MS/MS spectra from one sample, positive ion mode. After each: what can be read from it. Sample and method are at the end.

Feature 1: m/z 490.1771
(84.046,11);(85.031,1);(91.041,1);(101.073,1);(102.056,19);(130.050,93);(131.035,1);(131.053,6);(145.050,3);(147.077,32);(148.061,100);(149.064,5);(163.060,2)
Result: Probably not a sample metabolite as such: magnesium adduct ion, MgC17H30N4O11+. (p = 0.56). Eluted at 0.3 min.

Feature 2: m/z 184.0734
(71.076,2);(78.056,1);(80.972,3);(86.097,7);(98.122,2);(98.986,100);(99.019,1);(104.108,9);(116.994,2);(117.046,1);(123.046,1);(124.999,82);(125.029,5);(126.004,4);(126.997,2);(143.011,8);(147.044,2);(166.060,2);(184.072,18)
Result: Composition C5H15NO4P+; not identified further. This scan alone may not settle the call. Eluted at 0.3 min.

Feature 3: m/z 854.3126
(121.085,2);(126.056,2);(138.056,16) <C7H8NO2+>;(144.065,4) <C6H10NO3+>;(163.061,4);(166.088,6);(167.089,3);(168.065,28) <C8H10NO3+>;(186.077,17) <C8H12NO4+>;(187.081,2);(204.087,100) <C8H14NO5+>;(205.089,7);(206.093,2);(350.140,3);(366.140,36) <C14H24NO10+>;(367.143,4);(368.146,2);(511.162,55);(512.191,17);(513.171,4);(514.191,2);(546.202,2)
Result: [M+H]+ of C32H55NO25; probably Glycan LNFP I, CC(=O)NC1C(OC2C(O)C(CO)OC(OC3C(CO)OC(O)C(O)C3O)C2O)OC(CO)C(O)C1OC1OC(CO)C(O)C(O)C1OC1OC(C)C(O)C(O)C1O or a near isomer. Likely class: Organooxygen compounds. This scan alone may not settle the call. (p = 0.88). Eluted at 0.5 min.
Candidates for C32H55NO25 [M+H]+, with the chance of each: CC(=O)NC1C(OC2C(CO)OC(OC3C(CO)OC(O)C(O)C3O)C(O)C2O)OC(CO)C(OC2OC(CO)C(O)C(O)C2O)C1OC1OC(C)C(O)C(O)C1O 5%; Glycan LNFP III, CC(=O)NC1C(OC2C(O)C(CO)OC(OC3C(CO)OC(O)C(O)C3O)C2O)OC(CO)C(OC2OC(CO)C(O)C(O)C2O)C1OC1OC(C)C(O)C(O)C1O 5%; Glycan LNFP I, CC(=O)NC1C(OC2C(O)C(CO)OC(OC3C(CO)OC(O)C(O)C3O)C2O)OC(CO)C(O)C1OC1OC(CO)C(O)C(O)C1OC1OC(C)C(O)C(O)C1O 4%; Lacto-N-fucopentaose-2, CC(=O)NC1C(OC2C(O)C(CO)OC(OC(C(O)CO)C(O)C(O)C=O)C2O)OC(CO)C(OC2OC(C)C(O)C(O)C2O)C1OC1OC(CO)C(O)C(O)C1O 4%; CC(=O)NC1C(OC2C(O)C(CO)OC(OC3C(CO)OC(O)C(O)C3O)C2O)OC(CO)C(OC2OC(C)C(O)C(O)C2O)C1OC1OC(CO)C(O)C(O)C1O 3%; not listed 79%

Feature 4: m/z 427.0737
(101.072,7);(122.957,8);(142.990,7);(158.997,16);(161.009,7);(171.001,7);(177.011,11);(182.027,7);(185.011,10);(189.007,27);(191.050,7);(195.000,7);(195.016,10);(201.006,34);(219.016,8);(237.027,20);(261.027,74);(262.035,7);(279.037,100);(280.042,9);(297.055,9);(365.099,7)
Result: Candidate ion formulas, none certain: C12H17N6NaO8P+, score 0.44; C16H19N4O6S2+, score 0.29. Low-mass fragments fit 101.072 C4H9N2O+. Eluted at 0.6 min.

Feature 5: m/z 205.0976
(91.057,6);(115.054,32) <C9H7+ (C2H6N2O2 lost)>;(116.060,11);(117.058,20);(118.066,100) <C8H8N+ (C3H5NO2 lost)>;(119.053,5);(130.069,11);(131.002,6);(132.083,21);(137.973,5);(142.065,17) <C10H8N+ (CH5NO2 lost)>;(143.074,57);(144.079,25);(146.061,43) <C9H8NO+ (C2H5NO lost)>;(147.060,8);(150.968,5);(159.094,17);(160.096,5);(170.068,6);(171.065,5);(189.075,5);(194.036,5)
Result: C11H13N2O2+; most likely C11H12N2O2 as [M+H]+. No structure assigned. This scan alone may not settle the call. (p = 0.92). Eluted at 0.9 min.
Candidates for C11H12N2O2 [M+H]+, with the chance of each: Tryptophan, NC(Cc1c[nH]c2ccccc12)C(=O)O 30%; not listed 70%

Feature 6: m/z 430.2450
(115.041,18) <C8H5N+•>;(118.990,6);(123.116,18) <C9H15+>;(140.068,7);(159.065,22) <C7H11O4+>;(166.105,8);(188.922,6);(199.012,6);(210.953,8);(212.998,6);(215.915,6);(216.124,100) <C10H18NO4+>;(234.944,8);(242.136,7);(243.090,7);(250.990,6);(278.972,7);(288.945,8);(312.875,6);(340.884,6);(343.930,9);(373.108,6)
Result: Best ion formula, uncertain: C21H36NO8+. This scan alone may not settle the call. (p = 0.69). Eluted at 3.4 min.

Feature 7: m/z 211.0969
(84.964,5);(91.058,6);(95.049,6) <C6H7O+>;(98.979,8);(105.034,100) <C7H5O+>;(106.039,13);(111.123,5);(135.046,7);(140.949,5);(149.060,40) <C9H9O2+ (C2H6O2 lost)>;(150.063,7);(152.972,5);(170.947,5);(209.069,5)
Result: [M+H]+ of C11H14O4; best candidate, uncertain: 2-(2-Hydroxyethoxy)ethyl benzoate, O=C(OCCOCCO)c1ccccc1. Likely class: Benzene and substituted derivatives. This scan alone may not settle the call. (p = 0.65). Eluted at 3.7 min.
Candidates for C11H14O4 [M+H]+, with the chance of each: 2-(2-Hydroxyethoxy)ethyl benzoate, O=C(OCCOCCO)c1ccccc1 65%; not listed 35%

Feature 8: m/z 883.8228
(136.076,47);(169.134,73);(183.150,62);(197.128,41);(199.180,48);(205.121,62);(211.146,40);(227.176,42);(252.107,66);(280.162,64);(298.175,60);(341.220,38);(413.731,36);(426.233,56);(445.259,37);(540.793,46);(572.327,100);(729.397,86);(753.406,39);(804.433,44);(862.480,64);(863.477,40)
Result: Low-mass fragments fit 169.134 C9H17N2O+, 136.076 C8H10NO+. Often a marker: 136.076 (tyrosine immonium); isomers are possible. Eluted at 3.8 min.

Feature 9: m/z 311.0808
(92.051,8);(108.045,45) <C6H6NO+>;(109.047,3);(124.051,2);(127.050,2);(141.053,7);(154.062,14) <C6H8N3O2+>;(155.069,5);(156.012,26) <C6H6NO2S+>;(156.077,100) <C6H10N3O2+>;(157.015,3);(157.047,3);(157.081,7);(172.051,2);(173.058,13) <C9H7N3O+•>;(174.060,2);(218.023,9) <C6H8N3O4S+ (C6H7N lost)>;(230.079,6);(236.031,2);(245.103,13) <C12H13N4O2+ (H2O2S lost)>;(246.106,2);(311.081,16) <precursor>
Result: [M+H]+ of C12H14N4O4S, probably Sulfadimethoxine, COc1cc(NS(=O)(=O)c2ccc(N)cc2)nc(OC)n1. Likely class: Benzene and substituted derivatives. (p = 0.78). Eluted at 3.9 min.
Candidates for C12H14N4O4S [M+H]+, with the chance of each: Sulfadimethoxine, COc1cc(NS(=O)(=O)c2ccc(N)cc2)nc(OC)n1 78%; sulphamoprine, COc1cc(OC)nc(NS(=O)(=O)c2ccc(N)cc2)n1 9%; Sulfadoxine, COc1ncnc(NS(=O)(=O)c2ccc(N)cc2)c1OC 5%; not listed 8%

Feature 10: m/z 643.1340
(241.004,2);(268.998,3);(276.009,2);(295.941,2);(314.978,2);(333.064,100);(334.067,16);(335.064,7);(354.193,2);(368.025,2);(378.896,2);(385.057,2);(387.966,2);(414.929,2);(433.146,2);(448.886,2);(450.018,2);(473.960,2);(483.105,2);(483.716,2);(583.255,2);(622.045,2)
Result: Best ion formula, uncertain: C24H28N8NaO8S2+. (p = 0.79). Eluted at 3.9 min.

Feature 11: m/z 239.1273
(77.038,8) <C6H5+>;(105.034,100) <C7H5O+>;(106.036,11);(107.036,6);(107.052,9);(131.003,6);(149.011,12);(153.009,7);(155.937,6);(163.075,18) <C10H11O2+ (C3H8O2 lost)>;(164.079,6);(167.020,6);(167.053,7);(179.005,7);(181.080,5);(190.010,6);(190.983,6);(194.953,5);(212.963,6);(234.975,6)
Result: C13H19O4+; most likely C13H18O4 as [M+H]+. No structure assigned. Likely class: Benzene and substituted derivatives. This scan alone may not settle the call. (p = 0.75). Eluted at 4.5 min.
Candidates for C13H18O4 [M+H]+, with the chance of each: 1-(2-hydroxypropoxy)propan-2-yl benzoate, CC(O)COCC(C)OC(=O)c1ccccc1 6%; 2-(2-hydroxypropoxy)propyl benzoate, CC(O)COC(C)COC(=O)c1ccccc1 5%; 3-(3-hydroxypropoxy)propyl benzoate, O=C(OCCCOCCCO)c1ccccc1 4%; not listed 85%

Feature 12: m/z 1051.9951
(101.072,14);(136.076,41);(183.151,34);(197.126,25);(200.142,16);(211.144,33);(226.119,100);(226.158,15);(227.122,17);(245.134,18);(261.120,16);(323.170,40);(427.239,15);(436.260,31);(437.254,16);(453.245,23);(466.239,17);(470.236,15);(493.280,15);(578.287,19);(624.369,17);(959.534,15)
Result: Low-mass fragments fit 136.076 C8H10NO+, 101.072 C4H9N2O+. Often a marker: 136.076 (tyrosine immonium); isomers are possible. Eluted at 5.1 min.

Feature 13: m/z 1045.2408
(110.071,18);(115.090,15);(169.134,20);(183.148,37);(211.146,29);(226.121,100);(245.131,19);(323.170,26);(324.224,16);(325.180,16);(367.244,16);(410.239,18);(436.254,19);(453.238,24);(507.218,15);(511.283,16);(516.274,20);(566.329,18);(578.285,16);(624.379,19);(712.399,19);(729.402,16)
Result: Low-mass fragments fit 169.134 C9H17N2O+, 110.071 C5H8N3+. Often a marker: 110.071 (histidine immonium); isomers are possible. Eluted at 5.1 min.

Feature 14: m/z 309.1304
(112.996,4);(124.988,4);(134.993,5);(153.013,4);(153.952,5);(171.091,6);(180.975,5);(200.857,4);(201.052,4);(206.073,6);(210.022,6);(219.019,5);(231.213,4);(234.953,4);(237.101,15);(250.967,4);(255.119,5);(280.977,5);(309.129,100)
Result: Best ion formula, uncertain: C14H22NaO6+. Another ion of the same compound would help confirm this. Eluted at 5.1 min.

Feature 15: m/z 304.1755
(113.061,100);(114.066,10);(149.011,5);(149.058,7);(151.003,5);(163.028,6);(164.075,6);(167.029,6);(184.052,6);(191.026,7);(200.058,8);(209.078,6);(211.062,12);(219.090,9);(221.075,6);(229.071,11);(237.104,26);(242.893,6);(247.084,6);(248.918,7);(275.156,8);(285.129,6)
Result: Composition C14H26NO6+; not identified further. This scan alone may not settle the call. Eluted at 5.1 min.

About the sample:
Organism or sample type: Homo sapiens
Acquired on: maXis
Study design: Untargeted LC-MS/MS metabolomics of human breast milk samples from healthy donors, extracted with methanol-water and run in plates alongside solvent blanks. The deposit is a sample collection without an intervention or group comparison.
Extract: methanol-water (4:1)
Method: positive ESI, C18 RP-UPLC, maXis Impact, 5 uL injection
Clinical group: healthy
Material: breast milk
Keywords: breast milk, GNPS, SEED CMI
